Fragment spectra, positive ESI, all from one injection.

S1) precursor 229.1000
#1 70.0654 <11> = C4H8N+
#2 72.0807 <3>
#3 84.0443 <7> = C4H6NO+
#4 84.0810 <5> = C5H10N+
#5 86.0961 <3>
#6 116.0706 <4> = C5H10NO2+
#7 118.0868 <3>
#8 125.0712 <27> = C6H9N2O+
#9 126.0751 <2>
#10 141.1028 <2>
#11 153.1028 <5> = C8H13N2O+
#12 181.0973 <100> = C9H13N2O2+
#13 182.1003 <9>
#14 183.1113 <6>
#15 211.1076 <6>
#16 229.1000 <9> = precursor
Identity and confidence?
[M+H]+ of C10H16N2O2S; a weak lead is cyclo(methionylpropyl), CSCCC1NC(=O)C2CCCN2C1=O or something close to it. Eluted at 63 s.
Chance of each structure for C10H16N2O2S [M+H]+: 0.59 cyclo(methionylpropyl), CSCCC1NC(=O)C2CCCN2C1=O | 0.41 none of these

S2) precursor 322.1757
#1 70.0656 <5> = C4H8N+
#2 72.0809 <20> = C4H10N+
#3 84.0818 <4>
#4 84.9605 <7>
#5 86.0970 <4>
#6 103.0535 <3>
#7 110.0716 <5> = C5H8N3+
#8 120.0809 <100> = C8H10N+
#9 121.0837 <9>
#10 129.1017 <3>
#11 191.0846 <3>
#12 219.1491 <40> = C13H19N2O+
#13 220.1535 <7>
#14 223.1085 <37> = C11H15N2O3+
#15 224.1117 <4>
#16 247.1446 <25> = C14H19N2O2+
#17 248.1475 <5>
#18 281.0799 <4>
#19 299.0925 <6>
#20 322.1764 <9> = precursor
Annotation?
Likely Val-Phe-Gly, CC(C)C(N)C(=O)NC(Cc1ccccc1)C(=O)NCC(=O)O or a close isomer (C16H23N3O4, [M+H]+). Likely class: Polypeptides. Eluted at 70 s.
Chance of each structure for C16H23N3O4 [M+H]+: 0.77 Val-Phe-Gly, CC(C)C(N)C(=O)NC(Cc1ccccc1)C(=O)NCC(=O)O | 0.23 none of these

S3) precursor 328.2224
#1 70.0650 <65> = C4H8N+
#2 71.0685 <4>
#3 72.0810 <43> = C4H10N+
#4 84.0442 <4> = C4H6NO+
#5 84.0807 <7> = C5H10N+
#6 86.0964 <85> = C5H12N+
#7 104.0534 <4>
#8 110.0708 <7> = C5H8N3+
#9 116.0707 <100> = C5H10NO2+
#10 117.0728 <7>
#11 130.0493 <5> = C5H8NO3+
#12 147.0765 <9> = C5H11N2O3+
#13 169.1340 <11> = C9H17N2O+
#14 183.1500 <7> = C10H19N2O+
#15 185.1651 <77> = C10H21N2O+
#16 186.1687 <7>
#17 197.1285 <16> = C10H17N2O2+
#18 201.1025 <14>
#19 211.1421 <5>
#20 213.1596 <69> = C11H21N2O2+
#21 214.1634 <6>
#22 227.1029 <5> = C10H15N2O4+
#23 229.1542 <45> = C11H21N2O3+
#24 244.1294 <29> = C10H18N3O4+
#25 245.1337 <6>
#26 310.2121 <5> = C16H28N3O3+
#27 328.2216 <26> = precursor
What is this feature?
[M+H]+ of C16H29N3O4; a weak lead is Leu-Val-Pro, CC(C)CC(N)C(=O)NC(C(=O)N1CCCC1C(=O)O)C(C)C or something close to it. Likely class: Carboxylic acids and derivatives. Eluted at 80 s.
Chance of each structure for C16H29N3O4 [M+H]+: 0.10 Ile-Val-Pro, CCC(C)C(N)C(=O)NC(C(=O)N1CCCC1C(=O)O)C(C)C | 0.08 Val-Ile-Pro, CCC(C)C(NC(=O)C(N)C(C)C)C(=O)N1CCCC1C(=O)O | 0.06 Leu-Val-Pro, CC(C)CC(N)C(=O)NC(C(=O)N1CCCC1C(=O)O)C(C)C | 0.04 Val-Leu-Pro, CC(C)CC(NC(=O)C(N)C(C)C)C(=O)N1CCCC1C(=O)O | 0.72 none of these

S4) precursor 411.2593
#1 70.0650 <18> = C4H8N+
#2 72.0808 <6> = C4H10N+
#3 116.0704 <12> = C5H10NO2+
#4 171.1491 <4> = C9H19N2O+
#5 199.1438 <3>
#6 213.1230 <100> = C10H17N2O3+
#7 214.1268 <10>
What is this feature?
Likely CC(C)C(N)C(=O)NC(C(=O)N1CCCC1C(=O)N1CCCC1C(=O)O)C(C)C or a close isomer (C20H34N4O5, [M+H]+). Likely class: Polypeptides. Eluted at 81 s.
Chance of each structure for C20H34N4O5 [M+H]+: 0.76 CC(C)C(N)C(=O)NC(C(=O)N1CCCC1C(=O)N1CCCC1C(=O)O)C(C)C | 0.24 none of these

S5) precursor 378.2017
#1 70.0651 <14> = C4H8N+
#2 72.0809 <10> = C4H10N+
#3 84.0804 <9> = C5H10N+
#4 86.0957 <4> = C5H12N+
#5 91.0539 <4>
#6 110.0716 <4> = C5H8N3+
#7 116.0705 <78> = C5H10NO2+
#8 117.0734 <5>
#9 119.0487 <6> = C8H7O+
#10 120.0809 <3>
#11 129.1021 <6> = C6H13N2O+
#12 136.0759 <100> = C8H10NO+
#13 137.0786 <11>
#14 197.1279 <8> = C10H17N2O2+
#15 235.1437 <37> = C13H19N2O2+
#16 236.1467 <7>
#17 263.1380 <38> = C14H19N2O3+
#18 264.1438 <6>
Identity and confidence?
[M+H]+ of C19H27N3O5; a weak lead is Tyr-Val-Pro, CC(C)C(NC(=O)C(N)Cc1ccc(O)cc1)C(=O)N1CCCC1C(=O)O or something close to it. Likely class: Carboxylic acids and derivatives. Eluted at 85 s.
Chance of each structure for C19H27N3O5 [M+H]+: 0.27 Val-Tyr-Pro, CC(C)C(N)C(=O)NC(Cc1ccc(O)cc1)C(=O)N1CCCC1C(=O)O | 0.20 Tyr-Val-Pro, CC(C)C(NC(=O)C(N)Cc1ccc(O)cc1)C(=O)N1CCCC1C(=O)O | 0.53 none of these

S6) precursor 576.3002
#1 70.0649 <14> = C4H8N+
#2 101.0711 <6> = C4H9N2O+
#3 110.0711 <14> = C5H8N3+
#4 116.0702 <3> = C5H10NO2+
#5 120.0808 <3> = C8H10N+
#6 126.0553 <3> = C6H8NO2+
#7 155.0925 <8> = C6H11N4O+
#8 183.1492 <9> = C10H19N2O+
#9 195.1125 <3> = C10H15N2O2+
#10 211.1436 <6> = C11H19N2O2+
#11 217.1182 <41> = C9H17N2O4+
#12 218.1216 <5>
#13 223.1556 <8> = C11H19N4O+
#14 235.1184 <16>
#15 245.1287 <3> = C14H17N2O2+
#16 249.0987 <5> = C11H13N4O3+
#17 251.1501 <6> = C12H19N4O2+
#18 259.1349 <6> = C19H17N+•
#19 266.1240 <19>
#20 267.1268 <3>
#21 314.1705 <38> = C14H24N3O5+
#22 315.1543 <8> = C14H23N2O6+
#23 331.1597 <3>
#24 363.1768 <14> = C15H27N2O8+
#25 364.1811 <3>
#26 428.2151 <3>
#27 500.2374 <4>
#28 576.2999 <100> = precursor
Annotation?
Ion formula probably C23H42N7O10+. The call may need more than this one scan. Eluted at 89 s.

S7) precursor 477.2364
#1 69.0327 <3>
#2 70.0651 <31> = C4H8N+
#3 74.0598 <7> = C3H8NO+
#4 84.0815 <4> = C5H10N+
#5 84.9590 <7>
#6 86.0967 <7> = C5H12N+
#7 101.0710 <6> = C4H9N2O+
#8 110.0714 <28> = C5H8N3+
#9 124.0393 <6> = C6H6NO2+
#10 129.1025 <6> = C6H13N2O+
#11 150.0548 <16> = C8H8NO2+
#12 151.0621 <19> = C6H7N4O+
#13 157.0968 <21> = C7H13N2O2+
#14 168.0654 <14> = C8H10NO3+
#15 183.1495 <4> = C10H19N2O+
#16 214.0535 <11> = C9H12NO3S+
#17 223.1543 <4>
#18 229.1547 <100> = C11H21N2O3+
#19 230.1127 <4>
#20 230.1578 <11>
#21 249.0897 <56>
#22 250.0917 <6>
#23 251.0862 <5>
#24 251.1499 <6>
#25 281.0802 <10> = C9H17N2O6S+
#26 283.1057 <26> = C13H17NO6+•
#27 299.0910 <10> = C9H19N2O7S+
#28 477.2378 <28> = precursor
Which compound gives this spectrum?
Likely formula C20H36N4O7S ([M+H]+, ion C20H37N4O7S+). Eluted at 91 s.

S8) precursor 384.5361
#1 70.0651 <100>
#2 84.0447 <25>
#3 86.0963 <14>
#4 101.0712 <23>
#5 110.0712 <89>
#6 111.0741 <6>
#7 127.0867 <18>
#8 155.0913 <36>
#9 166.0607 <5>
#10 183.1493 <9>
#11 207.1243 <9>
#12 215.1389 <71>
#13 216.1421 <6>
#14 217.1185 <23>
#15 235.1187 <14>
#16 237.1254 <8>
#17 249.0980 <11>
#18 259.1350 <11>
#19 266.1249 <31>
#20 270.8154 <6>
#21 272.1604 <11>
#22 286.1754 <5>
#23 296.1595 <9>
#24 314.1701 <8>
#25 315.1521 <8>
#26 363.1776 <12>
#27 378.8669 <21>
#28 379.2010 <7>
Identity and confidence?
Low-mass fragments fit 127.0867 C6H11N2O+, 110.0712 C5H8N3+, 101.0712 C4H9N2O+, 86.0963 C5H12N+, 84.0447 C4H6NO+, 70.0651 C4H8N+. Commonly read as 110.0712 (histidine immonium), 84.0447 (glutamate or glutamine fragment), 70.0651 (proline immonium), though other structures fit. Eluted at 94 s.

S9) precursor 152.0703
#1 70.0648 <5> = C4H8N+
#2 92.0495 <13> = C6H6N+
#3 93.0334 <9> = C6H5O+ (*c1ccc(O)cc1)
#4 110.0600 <100> = C6H8NO+
#5 111.0622 <6>
#6 135.0906 <8>
#7 152.0715 <10> = precursor
What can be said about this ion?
[M+H]+ of C8H9NO2, probably Acetaminophen, CC(=O)Nc1ccc(O)cc1. Eluted at 98 s.
Chance of each structure for C8H9NO2 [M+H]+: 0.89 Acetaminophen, CC(=O)Nc1ccc(O)cc1 | 0.11 none of these

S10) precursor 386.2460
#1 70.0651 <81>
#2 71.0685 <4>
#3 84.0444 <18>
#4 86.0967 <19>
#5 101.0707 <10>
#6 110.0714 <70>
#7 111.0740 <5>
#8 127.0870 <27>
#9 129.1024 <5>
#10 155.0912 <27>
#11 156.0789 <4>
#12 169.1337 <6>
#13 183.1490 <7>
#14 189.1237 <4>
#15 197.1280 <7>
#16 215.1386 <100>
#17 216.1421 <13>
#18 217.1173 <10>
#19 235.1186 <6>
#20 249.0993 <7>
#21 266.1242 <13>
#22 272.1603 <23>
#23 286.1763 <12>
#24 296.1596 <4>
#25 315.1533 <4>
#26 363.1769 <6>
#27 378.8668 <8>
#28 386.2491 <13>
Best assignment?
Candidate ion formulas, none certain: C19H36N3O3S+ (70% of fragment height). Low-mass fragments fit 169.1337 C9H17N2O+, 129.1024 C6H13N2O+, 127.0870 C6H11N2O+, 110.0714 C5H8N3+, 101.0707 C4H9N2O+, 86.0967 C5H12N+, 84.0444 C4H6NO+, 70.0651 C4H8N+. Commonly read as 110.0714 (histidine immonium), 86.0967 (leucine or isoleucine immonium), 84.0444 (glutamate or glutamine fragment), though other structures fit. Eluted at 106 s.

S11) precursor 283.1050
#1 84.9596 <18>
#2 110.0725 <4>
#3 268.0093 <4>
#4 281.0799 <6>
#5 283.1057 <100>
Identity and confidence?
Composition C14H16N2NaO3+; not identified further. This ion alone may not settle the call. Eluted at 113 s.

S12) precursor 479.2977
#1 84.9595 <3>
#2 86.0962 <24> = C5H12N+
#3 110.0711 <95> = C5H8N3+
#4 111.0740 <6>
#5 144.0804 <4>
#6 156.0759 <7> = C6H10N3O2+
#7 166.0621 <4>
#8 178.1346 <6> = C10H16N3+
#9 219.1104 <4>
#10 223.1565 <6>
#11 229.1552 <5> = C11H21N2O3+
#12 235.1184 <12> = C11H15N4O2+
#13 251.1510 <8> = C12H19N4O2+
#14 253.1284 <11> = C11H17N4O3+
#15 283.1051 <100>
#16 284.1074 <15>
#17 364.2341 <17> = C18H30N5O3+
#18 479.2966 <63> = precursor
Which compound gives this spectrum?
Likely formula C23H38N6O5 ([M+H]+, ion C23H39N6O5+). Likely class: Polypeptides. Eluted at 116 s.
Chance of each structure for C23H38N6O5 [M+H]+: 0.04 CC(C)CC(N)C(=O)NC(CC(C)C)C(=O)NC(Cc1cnc[nH]1)C(=O)N1CCCC1C(=O)O (in silico) | 0.03 CCC(C)C(N)C(=O)NC(CC(C)C)C(=O)NC(Cc1cnc[nH]1)C(=O)N1CCCC1C(=O)O (in silico) | 0.03 CCC(C)C(NC(=O)C(N)CC(C)C)C(=O)NC(Cc1cnc[nH]1)C(=O)N1CCCC1C(=O)O (in silico) | 0.90 none of these

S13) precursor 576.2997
#1 70.0650 <18> = C4H8N+
#2 101.0709 <9> = C4H9N2O+
#3 110.0711 <20> = C5H8N3+
#4 126.0549 <4> = C6H8NO2+
#5 155.0926 <13> = C6H11N4O+
#6 183.1489 <13> = C10H19N2O+
#7 195.1128 <4> = C10H15N2O2+
#8 207.1242 <3> = C10H15N4O+
#9 211.1434 <12> = C11H19N2O2+
#10 217.1181 <58> = C9H17N2O4+
#11 218.1204 <4>
#12 223.1553 <14> = C11H19N4O+
#13 226.1179 <3> = C10H16N3O3+
#14 235.1185 <22>
#15 236.1223 <3>
#16 249.0976 <6>
#17 251.1496 <8>
#18 252.1467 <4>
#19 259.1353 <8>
#20 266.1242 <24>
#21 267.1288 <3>
#22 314.1712 <50>
#23 315.1707 <11> = C18H23N2O3+
#24 331.1599 <4>
#25 363.1777 <21> = C15H27N2O8+
#26 428.2133 <4> = C18H30N5O7+
#27 500.2356 <5> = C21H34N5O9+
#28 576.3000 <100> = precursor
Annotation?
Ion formula probably C23H42N7O10+. The call may need more than this one scan. Eluted at 117 s.

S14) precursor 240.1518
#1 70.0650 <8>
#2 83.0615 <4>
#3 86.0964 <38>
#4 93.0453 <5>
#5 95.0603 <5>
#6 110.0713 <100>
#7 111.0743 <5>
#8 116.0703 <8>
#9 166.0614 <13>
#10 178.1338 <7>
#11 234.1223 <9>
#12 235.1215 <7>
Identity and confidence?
Candidate ion formulas, none certain: C12H22N3S+ (61% of fragment height). Low-mass fragments fit 110.0713 C5H8N3+, 86.0964 C5H12N+, 70.0650 C4H8N+. Commonly read as 110.0713 (histidine immonium), 86.0964 (leucine or isoleucine immonium), though other structures fit. Eluted at 117 s.

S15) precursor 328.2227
#1 70.0650 <54> = C4H8N+
#2 72.0809 <32> = C4H10N+
#3 84.0809 <4> = C5H10N+
#4 86.0966 <65> = C5H12N+
#5 87.1004 <4>
#6 104.0533 <8>
#7 110.0710 <4>
#8 116.0705 <100> = C5H10NO2+
#9 117.0740 <6>
#10 129.1026 <4>
#11 147.1135 <4> = C6H15N2O2+
#12 169.1333 <6> = C9H17N2O+
#13 175.0891 <4>
#14 183.1482 <7> = C10H19N2O+
#15 185.1648 <68> = C10H21N2O+
#16 186.1677 <7>
#17 197.1286 <10> = C10H17N2O2+
#18 203.0853 <4>
#19 211.1444 <8> = C11H19N2O2+
#20 212.1476 <3>
#21 213.1599 <59> = C11H21N2O2+
#22 214.1626 <6>
#23 215.1397 <6> = C10H19N2O3+
#24 229.1540 <43> = C11H21N2O3+
#25 230.1577 <4>
#26 244.1289 <9> = C10H18N3O4+
#27 328.2231 <27> = precursor
What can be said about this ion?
[M+H]+ of C16H29N3O4; a weak lead is Leu-Val-Pro, CC(C)CC(N)C(=O)NC(C(=O)N1CCCC1C(=O)O)C(C)C or something close to it. Likely class: Carboxylic acids and derivatives. Eluted at 124 s.
Chance of each structure for C16H29N3O4 [M+H]+: 0.10 Ile-Val-Pro, CCC(C)C(N)C(=O)NC(C(=O)N1CCCC1C(=O)O)C(C)C | 0.08 Val-Ile-Pro, CCC(C)C(NC(=O)C(N)C(C)C)C(=O)N1CCCC1C(=O)O | 0.06 Leu-Val-Pro, CC(C)CC(N)C(=O)NC(C(=O)N1CCCC1C(=O)O)C(C)C | 0.04 Val-Leu-Pro, CC(C)CC(NC(=O)C(N)C(C)C)C(=O)N1CCCC1C(=O)O | 0.72 none of these

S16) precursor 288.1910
#1 69.0699 <3>
#2 70.0657 <4> = C4H8N+
#3 72.0810 <7> = C4H10N+
#4 86.0965 <100> = C5H12N+
#5 87.0998 <7>
#6 110.0713 <9> = C5H8N3+
#7 116.0708 <7> = C5H10NO2+
#8 118.0865 <14> = C5H12NO2+
#9 120.0804 <3>
#10 129.1021 <7> = C6H13N2O+
#11 143.1182 <4> = C7H15N2O+
#12 171.1126 <27> = C8H15N2O2+
#13 172.1160 <3>
#14 175.1076 <23> = C7H15N2O3+
#15 288.1915 <17> = precursor
Which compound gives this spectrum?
[M+H]+ of C13H25N3O4; a weak lead is Ile-Gly-Val, CCC(C)C(N)C(=O)NCC(=O)NC(C(=O)O)C(C)C or something close to it. Likely class: Polypeptides. Eluted at 127 s.
Chance of each structure for C13H25N3O4 [M+H]+: 0.56 Ile-Gly-Val, CCC(C)C(N)C(=O)NCC(=O)NC(C(=O)O)C(C)C | 0.06 Leu-Gly-Val, CC(C)CC(N)C(=O)NCC(=O)NC(C(=O)O)C(C)C | 0.38 none of these

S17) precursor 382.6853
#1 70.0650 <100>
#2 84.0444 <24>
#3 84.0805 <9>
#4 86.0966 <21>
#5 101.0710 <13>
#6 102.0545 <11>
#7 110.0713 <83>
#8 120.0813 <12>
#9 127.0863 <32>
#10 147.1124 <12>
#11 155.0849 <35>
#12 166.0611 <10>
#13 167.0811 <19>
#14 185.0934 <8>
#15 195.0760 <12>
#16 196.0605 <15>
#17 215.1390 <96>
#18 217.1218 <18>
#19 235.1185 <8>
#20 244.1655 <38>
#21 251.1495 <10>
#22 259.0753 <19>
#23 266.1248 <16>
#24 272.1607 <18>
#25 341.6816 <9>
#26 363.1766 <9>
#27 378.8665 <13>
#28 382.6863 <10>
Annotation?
Low-mass fragments fit 155.0849 C12H11+, 147.1124 C6H15N2O2+, 127.0863 C6H11N2O+, 120.0813 C8H10N+, 110.0713 C5H8N3+, 102.0545 C4H8NO2+, 101.0710 C4H9N2O+, 86.0966 C5H12N+, 84.0805 C5H10N+, 84.0444 C4H6NO+, 70.0650 C4H8N+. Commonly read as 110.0713 (histidine immonium), 86.0966 (leucine or isoleucine immonium), 84.0444 (glutamate or glutamine fragment), though other structures fit. Eluted at 135 s.

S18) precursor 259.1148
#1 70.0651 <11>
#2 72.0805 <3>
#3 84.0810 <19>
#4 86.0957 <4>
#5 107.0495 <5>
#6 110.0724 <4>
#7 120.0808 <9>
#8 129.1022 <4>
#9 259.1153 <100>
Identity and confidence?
Candidate ion formulas, none certain: C8H15N6O4+ (100% of fragment height). Low-mass fragments fit 129.1022 C6H13N2O+, 120.0808 C8H10N+, 107.0495 C7H7O+, 86.0957 C5H12N+, 72.0805 C4H10N+, 70.0651 C4H8N+. Commonly read as 120.0808 (phenylalanine immonium), 86.0957 (leucine or isoleucine immonium), 70.0651 (proline immonium), though other structures fit. Eluted at 144 s.

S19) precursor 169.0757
#1 115.0544 <16> = C9H7+
#2 142.0650 <5> = C10H8N+
#3 149.1063 <4>
#4 167.1176 <15>
#5 169.0759 <100> = precursor
Which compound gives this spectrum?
[M+H]+ of C11H8N2; a weak lead is Norharman, c1ccc2c(c1)[nH]c1cnccc12 or something close to it. Eluted at 166 s.
Chance of each structure for C11H8N2 [M+H]+: 0.43 Norharman, c1ccc2c(c1)[nH]c1cnccc12 | 0.04 5-Carboline, c1ccc2c(c1)[nH]c1ccncc12 | 0.53 none of these

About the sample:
Species: Burkholderia
Mass spectrometer: impact
Sample metadata: strain: Burkholderia cenocepacia J2315; time: 24 h; medium: LB; extract: solid-phase extraction
Title: Burkholderia trimethoprim LB
Tags: Burkholderia, Trimethoprim
